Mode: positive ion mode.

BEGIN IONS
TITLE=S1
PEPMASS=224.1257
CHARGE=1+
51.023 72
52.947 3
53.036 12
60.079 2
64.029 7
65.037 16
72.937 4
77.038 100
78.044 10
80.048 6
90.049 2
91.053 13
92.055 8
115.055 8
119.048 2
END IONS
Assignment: Composition C12H18NO3+; not identified further. A better scan would help confirm this. (p = 0.93). Retention time: 15 s.
Fragment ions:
- 51.023 = C4H3+
- 77.038 = C6H5+
- 80.048 = C5H6N+
- 91.053 = C7H7+
- 115.055 = C9H7+

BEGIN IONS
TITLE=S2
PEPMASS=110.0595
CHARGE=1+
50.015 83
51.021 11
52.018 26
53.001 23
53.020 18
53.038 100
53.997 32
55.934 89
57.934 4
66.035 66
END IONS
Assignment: Ion C6H8NO+, likely [M+H]+ of C6H7NO; structure open. (p = 0.77). Retention time: 26 s.
Fragment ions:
- 53.001 = C3HO+ loss of C3H7N
- 53.038 = C4H5+ loss of C2H3NO
- 53.997 = C2NO+ loss of C4H8
- 66.035 = C4H4N+ loss of C2H4O

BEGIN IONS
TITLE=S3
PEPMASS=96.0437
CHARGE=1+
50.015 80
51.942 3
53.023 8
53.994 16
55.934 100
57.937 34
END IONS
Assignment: Composition C5H6NO+; not identified further. A better scan would help confirm this. Some main peaks are unassigned, so the spectrum may be mixed. Retention time: 27 s.

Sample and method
Source: Antarctic bacteria
Acquired on: Agilent QTOF
Preparation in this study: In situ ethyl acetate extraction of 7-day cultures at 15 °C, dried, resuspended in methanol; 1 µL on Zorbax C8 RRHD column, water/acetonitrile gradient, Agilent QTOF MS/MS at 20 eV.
Run details: medium: YES
Study: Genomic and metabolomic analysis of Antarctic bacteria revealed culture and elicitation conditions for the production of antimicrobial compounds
